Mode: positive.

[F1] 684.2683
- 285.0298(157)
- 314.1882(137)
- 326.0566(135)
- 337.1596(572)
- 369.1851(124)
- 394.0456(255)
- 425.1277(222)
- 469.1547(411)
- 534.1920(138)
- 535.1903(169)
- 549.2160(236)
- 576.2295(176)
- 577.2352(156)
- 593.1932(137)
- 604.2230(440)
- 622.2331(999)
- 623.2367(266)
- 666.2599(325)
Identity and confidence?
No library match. Ranked ion formulas (unconfirmed): C39H39N3NaO7+, score 0.23. It comes off at 5.5 min.

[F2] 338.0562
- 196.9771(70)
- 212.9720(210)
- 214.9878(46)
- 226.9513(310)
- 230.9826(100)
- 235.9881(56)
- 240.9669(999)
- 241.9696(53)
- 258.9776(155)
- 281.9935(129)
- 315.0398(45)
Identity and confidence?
Likely inorganic or metal-containing ion. It comes off at 5.5 min.

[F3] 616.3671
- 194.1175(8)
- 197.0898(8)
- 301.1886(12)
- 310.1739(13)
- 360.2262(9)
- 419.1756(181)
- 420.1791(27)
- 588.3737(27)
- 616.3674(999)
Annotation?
Ion formula probably C30H51N5NaO7+. It comes off at 5.5 min.

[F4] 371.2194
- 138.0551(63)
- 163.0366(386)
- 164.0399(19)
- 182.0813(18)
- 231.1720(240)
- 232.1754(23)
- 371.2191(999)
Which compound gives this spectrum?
Likely formula C21H32O4 ([M+Na]+, ion C21H32NaO4+). It comes off at 5.5 min.
Fragment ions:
- 371.2191: C21H32NaO4+ precursor
- 231.1720: C14H24NaO+
- 163.0366: C7H8NaO3+
Structure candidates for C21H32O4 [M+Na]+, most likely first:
- ACTG toxin B, CC(C)=CCC=C(C)C1CCC(C)(O)C1CC1=C(O)CCC(O)C1=O, p=0.06
- CC(C)=CCCC(C)C1(O)CCC2(C)OC3=C(CC21)C(=O)C(O)CC3, p=0.06
- Tricycloalternarene I, CC(C)=CCCC(C)(O)C1CCC2(C)OC3=C(CC12)C(=O)C(O)CC3, p=0.04
- none of these, p=0.84

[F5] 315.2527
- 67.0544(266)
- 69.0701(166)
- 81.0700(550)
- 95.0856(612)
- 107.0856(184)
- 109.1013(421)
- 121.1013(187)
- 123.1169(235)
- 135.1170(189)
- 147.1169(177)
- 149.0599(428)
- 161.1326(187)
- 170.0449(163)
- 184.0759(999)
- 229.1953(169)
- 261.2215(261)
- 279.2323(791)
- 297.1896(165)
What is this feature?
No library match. No confident formula. Precursor loses 2 H2O to 279.2323, 3 H2O to 261.2215. Low-mass fragments fit 123.1169 C9H15+, 109.1013 C8H13+, 107.0856 C8H11+, 95.0856 C7H11+, 81.0700 C6H9+, 69.0701 C5H9+, 67.0544 C5H7+. It comes off at 5.5 min.

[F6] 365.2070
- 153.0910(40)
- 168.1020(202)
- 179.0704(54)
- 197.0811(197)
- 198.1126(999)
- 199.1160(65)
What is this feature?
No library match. Ranked ion formulas (unconfirmed): C19H29N2O5+, score 0.53. The first would be C19H28N2O5 as [M+H]+. Assuming C19H29N2O5+: assigned ions: 198.1126 C10H16NO3+, 197.0811 C10H13O4+, 179.0704 C10H11O3+, 168.1020 C9H14NO2+, 153.0910 C9H13O2+. It comes off at 5.5 min.

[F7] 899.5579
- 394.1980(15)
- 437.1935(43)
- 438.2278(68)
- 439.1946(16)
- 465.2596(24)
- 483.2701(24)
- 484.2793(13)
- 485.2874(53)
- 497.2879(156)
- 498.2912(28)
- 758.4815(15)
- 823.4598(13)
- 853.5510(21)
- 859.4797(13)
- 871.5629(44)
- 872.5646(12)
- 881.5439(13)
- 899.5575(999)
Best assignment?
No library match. No confident formula. Precursor loses CO to 871.5629, CH2O2 to 853.5510. It comes off at 5.5 min.

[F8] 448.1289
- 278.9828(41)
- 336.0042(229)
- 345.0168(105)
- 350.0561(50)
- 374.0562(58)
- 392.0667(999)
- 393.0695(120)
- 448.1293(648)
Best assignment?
Likely metal adduct ion. It comes off at 5.5 min.

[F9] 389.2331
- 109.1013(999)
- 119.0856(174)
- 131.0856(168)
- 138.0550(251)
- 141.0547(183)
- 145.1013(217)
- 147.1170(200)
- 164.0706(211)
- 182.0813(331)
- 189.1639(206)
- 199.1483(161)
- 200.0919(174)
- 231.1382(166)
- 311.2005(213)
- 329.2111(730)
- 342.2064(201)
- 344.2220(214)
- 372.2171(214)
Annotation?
Likely formula C23H32O5 ([M+H]+, ion C23H33O5+). It comes off at 5.5 min.
Fragment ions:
- 329.2111: C21H29O3+ loss of C2H4O2
- 311.2005: C21H27O2+ loss of C2H6O3
- 231.1382: C15H19O2+
- 199.1483: C15H19+
- 189.1639: C14H21+
- 147.1170: C11H15+
- 145.1013: C11H13+
- 141.0547: C7H9O3+
- 131.0856: C10H11+
- 119.0856: C9H11+
- 109.1013: C8H13+

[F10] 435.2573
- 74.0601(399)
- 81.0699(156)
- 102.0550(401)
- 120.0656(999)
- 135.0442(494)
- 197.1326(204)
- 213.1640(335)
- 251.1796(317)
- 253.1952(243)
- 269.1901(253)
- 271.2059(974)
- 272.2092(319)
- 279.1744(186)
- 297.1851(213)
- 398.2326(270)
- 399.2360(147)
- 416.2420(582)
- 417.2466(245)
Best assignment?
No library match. No confident formula. Precursor loses 2 H2O to 399.2360. Low-mass fragments fit 120.0656 C4H10NO3+, 102.0550 C4H8NO2+, 81.0699 C6H9+, 74.0601 C3H8NO+. It comes off at 5.5 min.

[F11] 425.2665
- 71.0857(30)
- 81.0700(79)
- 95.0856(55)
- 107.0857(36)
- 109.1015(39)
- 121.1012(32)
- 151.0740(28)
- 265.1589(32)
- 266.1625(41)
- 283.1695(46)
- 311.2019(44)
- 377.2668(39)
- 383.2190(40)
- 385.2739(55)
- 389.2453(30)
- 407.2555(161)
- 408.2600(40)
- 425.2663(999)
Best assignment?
Likely formula C25H38O4 ([M+Na]+, ion C25H38NaO4+). It comes off at 5.6 min.
Fragment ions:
- 425.2663: C25H38NaO4+ precursor
- 407.2555: C25H36NaO3+ loss of H2O
- 385.2739: C25H37O3+ loss of HNaO
- 383.2190: C22H32NaO4+ loss of C3H6
- 283.1695: C19H23O2+
- 151.0740: C7H12NaO2+
- 121.1012: C9H13+
- 109.1015: C8H13+
- 107.0857: C8H11+
- 95.0856: C7H11+
- 81.0700: C6H9+
- 71.0857: C5H11+
Structure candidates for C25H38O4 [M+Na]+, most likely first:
- Oxprenoate, CCCC1CC2=CC(=O)CCC2(C)C2CCC3(C)C(CCC3(O)CCC(=O)O)C12, p=0.21
- CC(C)=CC1CC(C)C2(CCC3(C)CC4C5C(=CCC32)COC5(O)CC4(C)O)O1, p=0.12
- Drophiobolin A, CC1=CC(=O)C2C(C=O)=CCC3C(C)(CCC3(O)C(C)CCCC(C)(C)O)CC12, p=0.09
- CC(C)=CC1CC(C)C2(CCC3(C)CC4C5C(=CCC32)C(O)OC5CC4(C)O)O1, p=0.08
- CC(C)=CC1CC(C)C2(CCC3(C)CC4C(C(=O)CC4(C)O)C(CO)=CCC32)O1 (in silico), p=0.03
- none of these, p=0.47

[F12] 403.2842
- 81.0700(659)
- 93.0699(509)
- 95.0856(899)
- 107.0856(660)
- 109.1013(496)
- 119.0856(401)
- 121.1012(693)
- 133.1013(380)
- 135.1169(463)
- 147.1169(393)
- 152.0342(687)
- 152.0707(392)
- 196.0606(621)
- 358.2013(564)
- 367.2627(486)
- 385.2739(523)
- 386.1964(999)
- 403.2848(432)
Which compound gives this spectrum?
The ion is C25H39O4+. It comes off at 5.6 min.
Fragment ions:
- 403.2848: C25H39O4+ precursor
- 385.2739: C25H37O3+ loss of H2O
- 367.2627: C25H35O2+ loss of 2 H2O
- 147.1169: C11H15+
- 135.1169: C10H15+
- 133.1013: C10H13+
- 121.1012: C9H13+
- 119.0856: C9H11+
- 109.1013: C8H13+
- 107.0856: C8H11+
- 95.0856: C7H11+
- 93.0699: C7H9+
- 81.0700: C6H9+

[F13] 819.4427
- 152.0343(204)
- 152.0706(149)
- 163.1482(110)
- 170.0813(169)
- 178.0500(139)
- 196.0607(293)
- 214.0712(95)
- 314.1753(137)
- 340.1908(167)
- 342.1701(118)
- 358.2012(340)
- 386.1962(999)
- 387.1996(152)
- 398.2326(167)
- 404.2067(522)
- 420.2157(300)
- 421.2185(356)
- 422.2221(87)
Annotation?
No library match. No confident formula. Low-mass fragments fit 170.0813 C8H12NO3+, 163.1482 C12H19+, 152.0706 C8H10NO2+. It comes off at 5.6 min.

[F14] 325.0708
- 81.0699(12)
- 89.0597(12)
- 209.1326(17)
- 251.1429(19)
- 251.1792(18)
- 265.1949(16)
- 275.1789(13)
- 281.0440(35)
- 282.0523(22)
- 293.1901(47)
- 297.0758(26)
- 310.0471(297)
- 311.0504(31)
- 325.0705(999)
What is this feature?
[M+H]+ of C18H12O6, probably Sterigmatocystin, COc1cc2c(c3oc4cccc(O)c4c(=O)c13)C1C=COC1O2. Class: Benzopyrans. This scan alone may not settle the call. It comes off at 5.6 min.
Fragment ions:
- 325.0705: C18H13O6+ precursor
- 310.0471: C17H10O6+•
- 297.0758: C17H13O5+ loss of CO
- 281.0440: C16H9O5+ loss of C2H4O
Structure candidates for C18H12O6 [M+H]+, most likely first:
- Sterigmatocystin, COc1cc2c(c3oc4cccc(O)c4c(=O)c13)C1C=COC1O2, p=0.75
- none of these, p=0.25

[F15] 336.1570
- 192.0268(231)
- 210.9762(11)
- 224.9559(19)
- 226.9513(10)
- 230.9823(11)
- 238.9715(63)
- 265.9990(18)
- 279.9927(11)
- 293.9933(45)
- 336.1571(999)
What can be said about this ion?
The ion is C19H23NNaO3+. This ion alone may not settle the call. It comes off at 5.6 min.

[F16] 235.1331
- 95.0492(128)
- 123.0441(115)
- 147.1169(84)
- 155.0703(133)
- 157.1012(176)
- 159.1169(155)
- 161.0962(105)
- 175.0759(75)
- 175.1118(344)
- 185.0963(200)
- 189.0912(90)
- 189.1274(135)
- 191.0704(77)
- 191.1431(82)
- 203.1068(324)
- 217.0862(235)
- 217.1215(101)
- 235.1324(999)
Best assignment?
Likely formula C14H18O3 ([M+H]+, ion C14H19O3+). It comes off at 5.6 min.
Fragment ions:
- 235.1324: C14H19O3+ precursor
- 217.1215: C14H17O2+ loss of H2O
- 203.1068: C13H15O2+ loss of CH4O
- 191.1431: C13H19O+ loss of CO2
- 191.0704: C11H11O3+ loss of C3H8
- 189.1274: C13H17O+ loss of CH2O2
- 189.0912: C12H13O2+ loss of C2H6O
- 185.0963: C13H13O+ loss of CH6O2
- 175.1118: C12H15O+ loss of C2H4O2
- 175.0759: C11H11O2+ loss of C3H8O
- 161.0962: C11H13O+ loss of C3H6O2
- 159.1169: C12H15+ loss of C2H4O3
- 157.1012: C12H13+ loss of C2H6O3
- 155.0703: C8H11O3+ loss of C6H8
- 147.1169: C11H15+ loss of C3H4O3
- 123.0441: C7H7O2+
- 95.0492: C6H7O+

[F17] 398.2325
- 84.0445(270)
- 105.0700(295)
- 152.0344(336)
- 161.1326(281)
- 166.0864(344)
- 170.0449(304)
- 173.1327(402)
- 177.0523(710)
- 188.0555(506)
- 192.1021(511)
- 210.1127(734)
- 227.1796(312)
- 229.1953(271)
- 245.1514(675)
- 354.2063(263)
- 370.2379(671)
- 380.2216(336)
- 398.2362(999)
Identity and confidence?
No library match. No confident formula. Precursor loses H2O to 380.2216, CO to 370.2379. Low-mass fragments fit 173.1327 C13H17+, 170.0449 C7H8NO4+, 161.1326 C12H17+, 105.0700 C8H9+, 84.0445 C4H6NO+. Commonly read as 84.0445 (glutamate or glutamine fragment), though other structures fit. It comes off at 5.6 min.

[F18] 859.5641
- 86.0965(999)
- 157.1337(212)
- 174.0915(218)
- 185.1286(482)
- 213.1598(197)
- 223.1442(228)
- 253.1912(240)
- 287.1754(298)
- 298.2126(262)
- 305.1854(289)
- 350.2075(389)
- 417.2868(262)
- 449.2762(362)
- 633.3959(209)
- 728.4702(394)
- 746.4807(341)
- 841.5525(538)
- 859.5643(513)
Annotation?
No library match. No confident formula. Precursor loses H2O to 841.5525. Low-mass fragments fit 157.1337 C8H17N2O+, 86.0965 C5H12N+. Commonly read as 86.0965 (leucine or isoleucine immonium), though other structures fit. It comes off at 5.6 min.

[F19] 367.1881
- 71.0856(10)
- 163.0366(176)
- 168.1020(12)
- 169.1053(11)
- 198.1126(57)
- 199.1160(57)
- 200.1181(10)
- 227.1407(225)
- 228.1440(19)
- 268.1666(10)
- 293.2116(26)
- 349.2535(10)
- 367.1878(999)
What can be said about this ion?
Likely formula C21H28O4 ([M+Na]+, ion C21H28NaO4+). It comes off at 5.7 min.
Fragment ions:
- 367.1878: C21H28NaO4+ precursor
- 227.1407: C14H20NaO+
- 163.0366: C7H8NaO3+
- 71.0856: C5H11+
Structure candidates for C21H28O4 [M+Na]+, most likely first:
- CC1CC(=O)C2=C(O1)OC1(C)CCC3C(C)(C)C=CC(=O)C3(C)C1C2, p=0.16
- CC1CC2=C(CC3C(C)(CCC4C(C)(C)C=CC(=O)C43C)O2)C(=O)O1, p=0.09
- CC(C=O)=CCCC(C)C1=CCC2(C)OC3=C(CC12)C(=O)CCC3O, p=0.05
- none of these, p=0.70

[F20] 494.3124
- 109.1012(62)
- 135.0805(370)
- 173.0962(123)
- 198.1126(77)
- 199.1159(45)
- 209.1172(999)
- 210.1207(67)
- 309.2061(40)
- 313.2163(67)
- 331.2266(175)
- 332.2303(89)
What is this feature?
[M+NH4]+ of C27H40O7, probably CCCCOCCOCC(O)COc1ccc(C(C)(C)c2ccc(OCC(O)CO)cc2)cc1. It comes off at 5.7 min.
Fragment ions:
- 331.2266: C21H31O3+
- 313.2163: C21H29O2+
- 309.2061: C18H29O4+
- 209.1172: C12H17O3+ (*C(C)(C)c1ccc(OCC(O)CO)cc1)
- 198.1126: C10H16NO3+
- 173.0962: C12H13O+
- 135.0805: C9H11O+
- 109.1012: C8H13+
Structure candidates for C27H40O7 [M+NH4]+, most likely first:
- CCCCOCCOCC(O)COc1ccc(C(C)(C)c2ccc(OCC(O)CO)cc2)cc1, p=0.74
- none of these, p=0.26

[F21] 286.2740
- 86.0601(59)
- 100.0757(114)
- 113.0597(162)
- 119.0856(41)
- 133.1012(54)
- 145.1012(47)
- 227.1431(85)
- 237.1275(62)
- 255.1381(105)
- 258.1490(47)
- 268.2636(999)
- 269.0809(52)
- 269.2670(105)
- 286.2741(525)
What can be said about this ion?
Likely formula C17H35NO2 ([M+H]+, ion C17H36NO2+). This scan alone may not settle the call. It comes off at 5.7 min.
Fragment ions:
- 286.2741: C17H36NO2+ precursor
- 268.2636: C17H34NO+ loss of H2O
- 133.1012: C10H13+
- 119.0856: C9H11+
- 113.0597: C6H9O2+
- 100.0757: C5H10NO+
- 86.0601: C4H8NO+

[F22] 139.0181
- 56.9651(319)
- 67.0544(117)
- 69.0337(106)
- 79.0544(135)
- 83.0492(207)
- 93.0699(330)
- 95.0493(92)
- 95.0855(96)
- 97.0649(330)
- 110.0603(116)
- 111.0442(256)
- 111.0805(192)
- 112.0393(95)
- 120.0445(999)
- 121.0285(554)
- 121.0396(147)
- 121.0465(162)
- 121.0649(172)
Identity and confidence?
Likely calcium adduct ion: CaC4H7N2O+. This scan alone may not settle the call. It comes off at 5.7 min.

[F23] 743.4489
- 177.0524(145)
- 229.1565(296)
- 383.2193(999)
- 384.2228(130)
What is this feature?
Ion formula probably C44H64NaO8+. It comes off at 5.7 min.
Fragment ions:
- 383.2193: C22H32NaO4+
- 229.1565: C14H22NaO+
- 177.0524: C8H10NaO3+

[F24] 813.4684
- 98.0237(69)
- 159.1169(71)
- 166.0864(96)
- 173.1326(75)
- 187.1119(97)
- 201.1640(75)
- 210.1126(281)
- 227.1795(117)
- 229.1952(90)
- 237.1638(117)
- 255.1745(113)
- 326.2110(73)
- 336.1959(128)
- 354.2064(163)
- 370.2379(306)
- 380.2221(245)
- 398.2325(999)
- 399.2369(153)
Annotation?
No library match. No confident formula. Low-mass fragments fit 173.1326 C13H17+, 166.0864 C9H12NO2+, 159.1169 C12H15+, 98.0237 C4H4NO2+. It comes off at 5.7 min.

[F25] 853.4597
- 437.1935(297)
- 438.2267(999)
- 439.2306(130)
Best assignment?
Ion formula probably C48H66N2NaO10+. This ion alone may not settle the call. It comes off at 5.7 min.

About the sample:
Organism or sample type: Alternaria
MS platform: Q Exactive
This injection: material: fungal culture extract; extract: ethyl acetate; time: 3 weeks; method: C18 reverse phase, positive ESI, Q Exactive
Dataset: Chemical and Genetic Fungal Diversity
